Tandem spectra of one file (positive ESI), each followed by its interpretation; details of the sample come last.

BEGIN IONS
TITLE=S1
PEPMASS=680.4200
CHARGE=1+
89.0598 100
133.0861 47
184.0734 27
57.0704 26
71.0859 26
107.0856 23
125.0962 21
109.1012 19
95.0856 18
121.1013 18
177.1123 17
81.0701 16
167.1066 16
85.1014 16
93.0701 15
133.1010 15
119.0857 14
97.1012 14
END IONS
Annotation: Small ions: 109.1012 C8H13+, 107.0856 C8H11+, 89.0598 C4H9O2+, 71.0859 C5H11+, 57.0704 C4H9+. Candidate ion formulas, none certain: C33H62NO13+ (100% of fragment height). Retention time: 315 s.

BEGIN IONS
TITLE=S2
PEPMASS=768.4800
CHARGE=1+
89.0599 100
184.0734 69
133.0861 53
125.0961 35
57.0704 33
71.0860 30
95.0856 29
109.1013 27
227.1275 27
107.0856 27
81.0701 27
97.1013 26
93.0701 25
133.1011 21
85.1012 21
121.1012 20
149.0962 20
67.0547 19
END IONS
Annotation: Small ions: 109.1013 C8H13+, 95.0856 C7H11+, 89.0599 C4H9O2+, 71.0860 C5H11+, 57.0704 C4H9+. Retention time: 316 s.

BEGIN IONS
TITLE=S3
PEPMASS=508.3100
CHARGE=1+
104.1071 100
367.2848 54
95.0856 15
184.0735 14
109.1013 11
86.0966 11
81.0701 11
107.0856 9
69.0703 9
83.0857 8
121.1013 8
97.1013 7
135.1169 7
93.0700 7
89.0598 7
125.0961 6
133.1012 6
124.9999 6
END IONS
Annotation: Candidate ion formulas, none certain: C28H46NO5S+ (97% of fragment height); C24H46NO10+ (97% of fragment height). If C28H46NO5S+: main product ions: 367.2848 C22H39O4+, 104.1071 C5H14NO+. Retention time: 317 s.

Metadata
Sample origin: Homo sapiens
Instrument: Q Exactive
Preparation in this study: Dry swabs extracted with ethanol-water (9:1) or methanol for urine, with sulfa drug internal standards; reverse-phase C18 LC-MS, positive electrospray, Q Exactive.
Clinical group: healthy
Extract: ethanol-water (9:1)
Method: C18 positive ESI, Q Exactive
Material: oral cavity
Study: Amerindians UrbanizationGradient
Tags: feces, urine, skin, urban
